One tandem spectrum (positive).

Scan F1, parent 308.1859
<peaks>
1) 115.0326  1
2) 123.1044  3
3) 126.0550  2 C6H8NO2+
4) 135.0442  3 C8H7O2+
5) 138.0549  1 C7H8NO2+
6) 162.1127  1 C7H16NO3+
7) 164.0711  2 C9H10NO2+
8) 176.0922  1 C7H14NO4+
9) 181.0486  2
10) 198.0762  1 C9H12NO4+
11) 245.1130  3
12) 262.0649  1
13) 264.0803  1
14) 272.1138  1
15) 290.1222  1
16) 290.1752  1 C17H24NO3+
17) 291.1300  1
18) 308.1863  100 C17H26NO4+ (precursor)
</peaks>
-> Tentative composition C17H26NO4+. A better scan would help confirm this. Elutes at 51 s.

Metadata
Source given for the study: Ocean Environmental Samples
Instrument: Q Exactive
Study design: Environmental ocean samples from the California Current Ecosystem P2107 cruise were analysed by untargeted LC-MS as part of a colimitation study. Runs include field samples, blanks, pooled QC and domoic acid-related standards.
Sample: method: Q Exactive
Data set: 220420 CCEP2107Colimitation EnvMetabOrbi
